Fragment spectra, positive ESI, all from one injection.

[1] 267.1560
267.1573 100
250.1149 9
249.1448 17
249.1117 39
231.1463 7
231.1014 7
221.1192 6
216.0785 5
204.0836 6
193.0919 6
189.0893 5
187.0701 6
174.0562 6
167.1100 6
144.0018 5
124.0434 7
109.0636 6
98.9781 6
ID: Tentative composition C15H23O4+. A better scan would help confirm this. RT 2.7 min.

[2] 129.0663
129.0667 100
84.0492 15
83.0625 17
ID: Tentative composition C5H9N2O2+. A better scan would help confirm this. RT 2.8 min.

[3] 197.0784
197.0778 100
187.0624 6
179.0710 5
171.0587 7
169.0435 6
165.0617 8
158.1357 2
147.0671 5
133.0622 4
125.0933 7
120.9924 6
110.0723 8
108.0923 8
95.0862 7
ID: Composition C8H14NaO4+; not identified further. Another ion of the same compound would help confirm this. RT 2.7 min.

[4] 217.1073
217.1076 100 precursor
204.0665 2
199.0982 4 C10H15O4+ (H2O lost)
180.1416 2
180.1122 2
174.0848 3
173.0811 50 C8H13O4+ (C2H4O lost)
156.0747 3
155.0704 21 C8H11O3+ (C2H6O2 lost)
137.0561 2
129.0541 4 C6H9O3+ (C4H8O2 lost)
111.0450 12 C6H7O2+
107.0762 2
101.0592 4 C5H9O2+
99.0455 2
89.0608 4 C4H9O2+
87.0458 2
86.0435 2
ID: [M+H]+ of C10H16O5; best candidate, uncertain: Lactone G (AA-DEG), O=C1CCCCC(=O)OCCOCCO1. A better scan would help confirm this. RT 2.7 min.
Candidates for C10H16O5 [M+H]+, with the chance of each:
- Lactone G (AA-DEG), O=C1CCCCC(=O)OCCOCCO1 (0.58)
- not listed (0.42)

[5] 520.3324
520.3325 76 precursor
505.3101 16
504.3040 13 C21H46NO12+ (CH4 lost)
503.3043 100 C22H47O12+ (NH3 lost)
485.3039 11
281.1390 11
280.1293 16
279.1316 98
276.1842 11
267.1570 19 C15H23O4+
267.1155 21
265.1371 20
265.1085 20 C14H17O5+
237.1097 13 C13H17O4+
169.0654 15 C12H9O+
133.0851 35 C6H13O3+
129.0667 22
107.0701 15 C4H11O3+
ID: Tentative composition C22H50NO12+. A better scan would help confirm this. RT 2.8 min.

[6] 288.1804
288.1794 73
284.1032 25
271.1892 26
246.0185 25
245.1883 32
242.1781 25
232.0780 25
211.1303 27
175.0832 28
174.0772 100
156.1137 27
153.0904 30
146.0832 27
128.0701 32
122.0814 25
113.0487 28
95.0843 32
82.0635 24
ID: Tentative formulas, best first: C14H26NO5+, score 0.51. Top candidate: [M+H]+ of C14H25NO5. Under C14H26NO5+: peaks explained: 174.0772 C7H12NO4+, 153.0904 C9H13O2+, 128.0701 C6H10NO2+, 122.0814 C4H12NO3+, 95.0843 C7H11+, 82.0635 C5H8N+. RT 2.6 min.

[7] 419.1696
401.1566 22 C22H25O7+ (H2O lost)
383.1490 22 C22H23O6+ (2 H2O lost)
331.1155 12 C18H19O6+ (C4H8O2 lost)
330.1077 22
323.1301 11 C20H19O4+ (C2H8O4 lost)
315.0864 23 C17H15O6+
290.1630 11
259.0772 10
250.1170 10
249.1115 100 C14H17O4+
247.1071 11
243.1566 10
235.0611 10 C12H11O5+
219.1004 13 C13H15O3+
205.0847 14 C12H13O3+
187.0764 28 C12H11O2+
173.0681 12
167.0690 20 C9H11O3+
ID: Likely syringaresinol, COc1cc(C2OCC3C(c4cc(OC)c(O)c(OC)c4)OCC23)cc(OC)c1O (C22H26O8, [M+H]+). RT 2.7 min.
Candidates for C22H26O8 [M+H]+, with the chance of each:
- syringaresinol, COc1cc(C2OCC3C(c4cc(OC)c(O)c(OC)c4)OCC23)cc(OC)c1O (0.77)
- not listed (0.23)

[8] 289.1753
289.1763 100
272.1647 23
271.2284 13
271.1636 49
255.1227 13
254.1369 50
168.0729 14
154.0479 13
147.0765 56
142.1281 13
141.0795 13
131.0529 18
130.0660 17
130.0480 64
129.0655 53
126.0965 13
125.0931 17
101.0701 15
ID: Ion C13H25N2O5+, likely [M+H]+ of C13H24N2O5; structure open. RT 2.7 min.

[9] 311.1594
311.1595 100 precursor
309.1444 37
295.1930 8
294.1532 18
293.1473 29 C13H22N2NaO4+ (H2O lost)
290.0829 10
287.2104 9
276.1412 10
275.1411 13
265.1078 9 C12H18NaO5+ (CH6N2 lost)
251.1386 23
232.0724 11
227.2047 9
217.1220 9 C12H18NaO2+ (CH6N2O3 lost)
183.1030 10 C10H15O3+
165.1106 9 C7H17O4+
150.0934 13
115.1121 8 C7H15O+
ID: Ion C13H24N2NaO5+, likely [M+Na]+ of C13H24N2O5; structure open. Likely class: Carboxylic acids and derivatives. Another ion of the same compound would help confirm this. RT 2.8 min.

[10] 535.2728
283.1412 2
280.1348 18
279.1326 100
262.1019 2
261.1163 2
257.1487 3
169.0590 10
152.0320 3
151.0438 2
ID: Tentative composition C24H40N4NaO8+. Likely class: Carboxylic acids and derivatives. RT 2.8 min.

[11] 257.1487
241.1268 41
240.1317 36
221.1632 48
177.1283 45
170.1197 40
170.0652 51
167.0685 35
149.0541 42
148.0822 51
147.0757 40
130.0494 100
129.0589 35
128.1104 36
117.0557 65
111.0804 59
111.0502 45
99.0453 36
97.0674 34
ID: Composition C12H21N2O4+; not identified further. A better scan would help confirm this. RT 2.7 min.

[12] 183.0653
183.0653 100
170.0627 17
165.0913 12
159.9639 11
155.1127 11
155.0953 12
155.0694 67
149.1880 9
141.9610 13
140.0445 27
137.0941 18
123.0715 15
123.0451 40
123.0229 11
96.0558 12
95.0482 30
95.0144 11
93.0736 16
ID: [M+H]+ of C9H10O4; a weak lead is Syringaldehyde, COc1cc(C=O)cc(OC)c1O or something close to it. RT 2.6 min.

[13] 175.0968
175.0964 100 precursor
158.0883 3
157.0849 27 C8H13O3+ (H2O lost)
143.0258 2
140.0831 2
139.0738 2 C8H11O2+ (2 H2O lost)
131.1076 2 C7H15O2+ (CO2 lost)
130.0653 1
129.0924 3 C7H13O2+ (CH2O2 lost)
113.0958 4 C7H13O+ (CH2O3 lost)
111.0814 13 C7H11O+ (CH2O2 + H2O lost)
105.0675 2
95.0900 2
93.0780 2
93.0654 1
84.0909 2
83.0859 9 C6H11+ (C2H4O4 lost)
83.0459 2
ID: Likely Suberic acid, O=C(O)CCCCCCC(=O)O (C8H14O4, [M+H]+). Likely class: Fatty Acyls. RT 2.7 min.
Candidates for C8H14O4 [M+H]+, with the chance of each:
- Suberic acid, O=C(O)CCCCCCC(=O)O (0.75)
- not listed (0.25)

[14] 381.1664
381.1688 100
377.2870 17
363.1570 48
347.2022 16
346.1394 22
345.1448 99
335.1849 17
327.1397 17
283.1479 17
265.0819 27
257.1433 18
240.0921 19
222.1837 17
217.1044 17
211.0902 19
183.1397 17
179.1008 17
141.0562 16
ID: Tentative composition C21H26NaO5+. RT 2.8 min.

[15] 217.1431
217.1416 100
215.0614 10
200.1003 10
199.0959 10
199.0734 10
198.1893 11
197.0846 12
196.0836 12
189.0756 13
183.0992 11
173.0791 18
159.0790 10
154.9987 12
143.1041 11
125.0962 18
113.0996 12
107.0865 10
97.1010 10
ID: Tentative composition C11H21O4+. RT 2.7 min.

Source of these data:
Organism: Homo sapiens
Instrument: maXis
Preparation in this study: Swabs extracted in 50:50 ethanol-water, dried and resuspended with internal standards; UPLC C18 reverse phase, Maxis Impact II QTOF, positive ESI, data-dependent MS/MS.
Time: Week 8
Method: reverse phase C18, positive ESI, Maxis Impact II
Material: skin swab, armpit
Clinical group: healthy
Title: Lululemon clothes study
